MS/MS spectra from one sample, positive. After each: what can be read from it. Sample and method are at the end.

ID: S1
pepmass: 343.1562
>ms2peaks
• 105.0338 = 33 (C7H5O+)
• 106.0352 = 3
• 117.0183 = 4
• 143.0027 = 3
• 145.0054 = 3
• 149.0638 = 3
• 163.0757 = 100 (C10H11O2+)
• 164.0772 = 27
• 172.9342 = 4
• 180.8958 = 3
• 184.9265 = 3
• 195.9632 = 3
• 242.9447 = 4
• 263.2285 = 3
• 269.1922 = 4
• 315.1702 = 4
• 322.1523 = 5
• 341.1216 = 5
$$$$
[M+H]+ of C20H22O5; a weak lead is Di(propylene glycol) dibenzoate, CC(COCC(C)OC(=O)c1ccccc1)OC(=O)c1ccccc1 or something close to it. This scan alone may not settle the call. (p = 0.69). Elutes at 68 s.
Chance of each structure for C20H22O5 [M+H]+: Di(propylene glycol) dibenzoate, CC(COCC(C)OC(=O)c1ccccc1)OC(=O)c1ccccc1: 0.42; 2-(2-benzoyloxypropoxy)propyl benzoate, CC(COC(=O)c1ccccc1)OCC(C)OC(=O)c1ccccc1: 0.05; 3-(3-benzoyloxypropoxy)propyl benzoate, O=C(OCCCOCCCOC(=O)c1ccccc1)c1ccccc1: 0.04; something else: 0.49

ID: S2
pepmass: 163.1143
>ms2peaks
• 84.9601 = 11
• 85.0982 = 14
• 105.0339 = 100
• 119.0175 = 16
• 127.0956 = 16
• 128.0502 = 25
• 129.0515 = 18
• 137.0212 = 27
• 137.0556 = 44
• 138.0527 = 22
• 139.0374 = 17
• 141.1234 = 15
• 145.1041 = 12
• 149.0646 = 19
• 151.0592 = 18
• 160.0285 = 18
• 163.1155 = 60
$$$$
Losses from the precursor: H2O to 145.1041. Elutes at 214 s.

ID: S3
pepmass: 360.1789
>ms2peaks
• 105.0321 = 16
• 163.0748 = 100 (C10H11O2+)
• 164.0798 = 14
$$$$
Best ion formula, uncertain: C20H26NO5+. Another ion of the same compound would help confirm this. (p = 0.66). Elutes at 87 s.

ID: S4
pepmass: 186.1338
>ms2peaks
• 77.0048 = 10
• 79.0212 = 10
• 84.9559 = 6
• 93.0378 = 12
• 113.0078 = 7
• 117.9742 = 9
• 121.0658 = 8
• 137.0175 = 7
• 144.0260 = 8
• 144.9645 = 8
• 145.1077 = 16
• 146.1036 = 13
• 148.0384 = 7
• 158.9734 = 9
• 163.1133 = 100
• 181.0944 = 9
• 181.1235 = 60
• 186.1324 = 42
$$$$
Low-mass fragments fit 145.1077 C5H13N4O+. Elutes at 198 s.

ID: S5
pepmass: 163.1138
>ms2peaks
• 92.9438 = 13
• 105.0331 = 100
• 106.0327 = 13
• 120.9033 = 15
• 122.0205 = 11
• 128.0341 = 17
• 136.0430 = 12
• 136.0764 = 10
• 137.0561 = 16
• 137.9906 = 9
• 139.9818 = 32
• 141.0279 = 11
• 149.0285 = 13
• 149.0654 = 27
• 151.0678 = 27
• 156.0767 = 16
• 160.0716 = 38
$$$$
Unknown. Elutes at 164 s.

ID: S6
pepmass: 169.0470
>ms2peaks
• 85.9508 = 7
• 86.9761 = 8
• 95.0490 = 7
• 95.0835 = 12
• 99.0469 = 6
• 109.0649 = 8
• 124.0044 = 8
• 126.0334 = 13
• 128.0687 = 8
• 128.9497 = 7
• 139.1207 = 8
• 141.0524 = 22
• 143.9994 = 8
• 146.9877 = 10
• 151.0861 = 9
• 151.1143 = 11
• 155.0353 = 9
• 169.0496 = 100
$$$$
Losses from the precursor: CO to 141.0524. Elutes at 46 s.

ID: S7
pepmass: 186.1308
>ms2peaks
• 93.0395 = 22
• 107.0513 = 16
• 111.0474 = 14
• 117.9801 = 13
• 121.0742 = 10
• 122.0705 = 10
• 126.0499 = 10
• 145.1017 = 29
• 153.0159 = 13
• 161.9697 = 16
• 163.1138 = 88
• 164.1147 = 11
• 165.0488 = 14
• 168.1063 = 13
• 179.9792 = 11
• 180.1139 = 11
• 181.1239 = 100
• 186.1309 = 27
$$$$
No annotation. Elutes at 176 s.

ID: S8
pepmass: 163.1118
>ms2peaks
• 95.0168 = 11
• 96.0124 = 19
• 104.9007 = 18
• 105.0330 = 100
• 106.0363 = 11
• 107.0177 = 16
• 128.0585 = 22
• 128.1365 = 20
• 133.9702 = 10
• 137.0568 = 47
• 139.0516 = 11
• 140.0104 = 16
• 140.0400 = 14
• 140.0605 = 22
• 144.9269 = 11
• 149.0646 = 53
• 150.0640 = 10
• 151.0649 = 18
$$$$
Best ion formula, uncertain: C11H15O+. Elutes at 202 s.

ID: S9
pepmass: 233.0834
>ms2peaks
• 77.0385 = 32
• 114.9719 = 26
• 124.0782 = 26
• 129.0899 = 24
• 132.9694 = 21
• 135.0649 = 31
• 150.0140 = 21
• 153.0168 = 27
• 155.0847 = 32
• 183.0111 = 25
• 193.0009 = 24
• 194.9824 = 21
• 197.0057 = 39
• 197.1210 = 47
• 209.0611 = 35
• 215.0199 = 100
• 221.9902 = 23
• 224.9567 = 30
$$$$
Low-mass fragments fit 155.0847 C12H11+, 77.0385 C6H5+. Elutes at 149 s.

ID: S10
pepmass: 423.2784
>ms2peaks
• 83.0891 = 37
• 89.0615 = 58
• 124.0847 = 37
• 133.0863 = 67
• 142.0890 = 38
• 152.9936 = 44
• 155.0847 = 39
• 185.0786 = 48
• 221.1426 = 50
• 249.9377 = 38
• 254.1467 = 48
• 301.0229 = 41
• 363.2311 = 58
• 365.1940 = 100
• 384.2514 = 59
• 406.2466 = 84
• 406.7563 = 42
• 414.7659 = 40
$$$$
Low-mass fragments fit 155.0847 C12H11+, 133.0863 C6H13O3+. Elutes at 182 s.

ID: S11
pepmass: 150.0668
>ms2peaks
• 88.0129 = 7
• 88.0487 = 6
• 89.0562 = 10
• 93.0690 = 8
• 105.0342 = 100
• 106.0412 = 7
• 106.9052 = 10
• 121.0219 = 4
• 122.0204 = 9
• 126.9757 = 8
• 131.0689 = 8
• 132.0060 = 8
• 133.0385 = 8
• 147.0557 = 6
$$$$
Composition C7H8N3O+; not identified further. This scan alone may not settle the call. Elutes at 80 s.

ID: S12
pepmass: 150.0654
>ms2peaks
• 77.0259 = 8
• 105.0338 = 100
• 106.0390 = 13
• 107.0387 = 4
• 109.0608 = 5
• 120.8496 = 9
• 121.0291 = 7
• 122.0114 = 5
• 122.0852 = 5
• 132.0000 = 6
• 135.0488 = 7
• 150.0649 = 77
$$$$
Best ion formula, uncertain: C7H8N3O+. This scan alone may not settle the call. Elutes at 125 s.

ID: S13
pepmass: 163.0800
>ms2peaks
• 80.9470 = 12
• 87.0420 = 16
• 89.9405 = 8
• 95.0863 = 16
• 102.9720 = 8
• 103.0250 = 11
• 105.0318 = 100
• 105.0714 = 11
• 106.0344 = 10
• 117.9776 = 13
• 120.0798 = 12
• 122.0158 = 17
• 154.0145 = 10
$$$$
Not annotated. Elutes at 144 s.

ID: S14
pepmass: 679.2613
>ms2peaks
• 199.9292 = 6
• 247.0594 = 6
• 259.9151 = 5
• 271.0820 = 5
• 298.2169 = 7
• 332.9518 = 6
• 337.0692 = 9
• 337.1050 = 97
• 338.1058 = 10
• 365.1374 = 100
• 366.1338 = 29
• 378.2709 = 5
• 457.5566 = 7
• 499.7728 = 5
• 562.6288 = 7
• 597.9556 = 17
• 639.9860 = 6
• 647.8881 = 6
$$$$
Unknown. Elutes at 39 s.

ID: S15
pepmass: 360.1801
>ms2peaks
• 105.0334 = 12 (C7H5O+)
• 106.0418 = 2
• 163.0747 = 100 (C10H11O2+)
• 164.0793 = 13
• 165.0782 = 2
$$$$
Likely Di(propylene glycol) dibenzoate, CC(COCC(C)OC(=O)c1ccccc1)OC(=O)c1ccccc1 or a close isomer (C20H22O5, [M+NH4]+). (p = 0.80). Elutes at 44 s.
Chance of each structure for C20H22O5 [M+NH4]+: Di(propylene glycol) dibenzoate, CC(COCC(C)OC(=O)c1ccccc1)OC(=O)c1ccccc1: 0.31; 2-(2-benzoyloxypropoxy)propyl benzoate, CC(COC(=O)c1ccccc1)OCC(C)OC(=O)c1ccccc1: 0.14; 2-(1-benzoyloxypropan-2-yloxy)propyl benzoate, CC(COC(=O)c1ccccc1)OC(C)COC(=O)c1ccccc1: 0.06; 3-(3-benzoyloxypropoxy)propyl benzoate, O=C(OCCCOCCCOC(=O)c1ccccc1)c1ccccc1: 0.04; something else: 0.45

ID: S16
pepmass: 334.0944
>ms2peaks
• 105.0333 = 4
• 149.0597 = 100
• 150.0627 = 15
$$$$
Formula candidates: C15H17N3O4P+ (score 0.13, explains 95%). Elutes at 150 s.

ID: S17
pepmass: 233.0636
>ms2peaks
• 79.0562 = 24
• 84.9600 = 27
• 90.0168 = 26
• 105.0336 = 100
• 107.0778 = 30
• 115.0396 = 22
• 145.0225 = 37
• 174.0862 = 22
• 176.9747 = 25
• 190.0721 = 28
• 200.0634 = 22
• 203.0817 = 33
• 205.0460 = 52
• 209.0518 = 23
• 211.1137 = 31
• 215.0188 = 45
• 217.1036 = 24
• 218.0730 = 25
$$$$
Unassigned. Elutes at 43 s.

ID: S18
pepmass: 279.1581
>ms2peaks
• 92.9493 = 6
• 99.0070 = 13 (C4H3O3+)
• 109.0994 = 7
• 137.0950 = 6 (C9H13O+)
• 149.0222 = 100 (C8H5O3+)
• 150.0272 = 12
• 167.0309 = 16
• 168.0180 = 7
• 173.0401 = 11
• 181.1363 = 8
• 206.0911 = 15
• 210.9600 = 6
• 214.9388 = 6
• 236.0763 = 6
• 236.1251 = 7
• 253.7130 = 6
• 255.2124 = 8
• 279.1581 = 8 (C16H23O4+ (precursor))
$$$$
Likely formula C16H22O4 ([M+H]+, ion C16H23O4+). Likely class: Benzene and substituted derivatives. (p = 0.85). Elutes at 53 s.

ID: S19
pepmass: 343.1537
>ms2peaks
• 105.0332 = 19 (C7H5O+)
• 106.0339 = 7
• 119.0661 = 3
• 131.0370 = 2
• 137.0969 = 3
• 163.0746 = 100 (C10H11O2+)
• 164.0779 = 18
• 165.0768 = 2
• 189.0559 = 3
• 200.9313 = 2
• 249.8857 = 2
• 264.1187 = 2
• 264.9168 = 3
• 270.0886 = 2
• 283.0612 = 3
• 294.9314 = 3
• 308.9766 = 3
• 331.2187 = 3
$$$$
[M+H]+ of C20H22O5; a weak lead is Di(propylene glycol) dibenzoate, CC(COCC(C)OC(=O)c1ccccc1)OC(=O)c1ccccc1 or something close to it. This scan alone may not settle the call. (p = 0.68). Elutes at 94 s.
Chance of each structure for C20H22O5 [M+H]+: Di(propylene glycol) dibenzoate, CC(COCC(C)OC(=O)c1ccccc1)OC(=O)c1ccccc1: 0.40; 2-(2-benzoyloxypropoxy)propyl benzoate, CC(COC(=O)c1ccccc1)OCC(C)OC(=O)c1ccccc1: 0.07; 3-(3-benzoyloxypropoxy)propyl benzoate, O=C(OCCCOCCCOC(=O)c1ccccc1)c1ccccc1: 0.06; something else: 0.47

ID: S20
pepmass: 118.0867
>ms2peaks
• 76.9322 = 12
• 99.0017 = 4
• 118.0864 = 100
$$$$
Best ion formula, uncertain: C5H12NO2+. This scan alone may not settle the call. Elutes at 136 s.

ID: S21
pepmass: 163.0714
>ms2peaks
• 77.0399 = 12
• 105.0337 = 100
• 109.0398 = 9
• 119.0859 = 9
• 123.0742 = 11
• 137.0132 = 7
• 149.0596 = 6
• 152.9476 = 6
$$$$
Not annotated. Elutes at 105 s.

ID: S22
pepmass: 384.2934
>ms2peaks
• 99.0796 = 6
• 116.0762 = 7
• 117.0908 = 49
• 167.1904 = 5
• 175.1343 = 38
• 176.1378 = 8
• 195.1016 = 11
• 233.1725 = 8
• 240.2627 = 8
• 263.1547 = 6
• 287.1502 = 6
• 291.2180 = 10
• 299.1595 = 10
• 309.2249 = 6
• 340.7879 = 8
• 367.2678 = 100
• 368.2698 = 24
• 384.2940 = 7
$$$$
Losses from the precursor: NH3 to 367.2678. Formula candidates: C22H42NO2S+ (score 0.19, explains 40%). Elutes at 214 s.

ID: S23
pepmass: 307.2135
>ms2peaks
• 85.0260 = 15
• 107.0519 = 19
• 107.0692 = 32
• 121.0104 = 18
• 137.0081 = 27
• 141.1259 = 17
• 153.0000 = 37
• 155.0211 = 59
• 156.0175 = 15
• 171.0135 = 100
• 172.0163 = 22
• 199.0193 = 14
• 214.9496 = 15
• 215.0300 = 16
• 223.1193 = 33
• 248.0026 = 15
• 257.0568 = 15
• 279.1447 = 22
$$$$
Low-mass fragments fit 107.0692 C4H11O3+. Elutes at 218 s.

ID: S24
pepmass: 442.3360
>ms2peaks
• 99.0802 = 14 (C6H11O+)
• 104.0458 = 10
• 111.1169 = 7 (C8H15+)
• 117.0898 = 58
• 130.0900 = 8
• 133.0275 = 12 (C8H5O2+)
• 175.1335 = 17 (C9H19O3+)
• 189.0575 = 8
• 232.1572 = 8
• 263.1854 = 11
• 299.1883 = 7
• 337.1082 = 8
• 425.2708 = 8
• 425.3124 = 100 (C21H45O8+)
• 426.3138 = 14
• 427.3249 = 11
• 434.8244 = 9
• 442.3409 = 21 (C21H48NO8+ (precursor))
$$$$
Likely formula C21H44O8 ([M+NH4]+, ion C21H48NO8+). This scan alone may not settle the call. (p = 0.79). Elutes at 233 s.
Chance of each structure for C21H44O8 [M+NH4]+: PPG (7), CC(O)COC(C)COC(C)COC(C)COC(C)COC(C)COC(C)CO: 0.17; OCCCOCCCOCCCOCCCOCCCOCCCOCCCO: 0.07; CC(O)COCC(C)OCC(C)OCC(C)OCC(C)OCC(C)OCC(C)O: 0.03; something else: 0.73

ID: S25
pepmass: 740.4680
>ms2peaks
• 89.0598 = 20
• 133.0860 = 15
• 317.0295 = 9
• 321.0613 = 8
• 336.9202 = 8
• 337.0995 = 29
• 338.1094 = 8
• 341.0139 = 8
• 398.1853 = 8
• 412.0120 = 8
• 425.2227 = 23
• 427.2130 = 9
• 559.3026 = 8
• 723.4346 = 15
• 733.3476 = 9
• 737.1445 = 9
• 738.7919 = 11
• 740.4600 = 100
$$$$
Best ion formula, uncertain: C32H70NO17+. This scan alone may not settle the call. Elutes at 172 s.

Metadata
Mass spectrometer: maXis
Study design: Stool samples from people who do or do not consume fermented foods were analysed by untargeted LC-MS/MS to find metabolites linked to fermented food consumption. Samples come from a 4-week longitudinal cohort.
Run details: run type: blank
Project: Danone fermentation study
Accession: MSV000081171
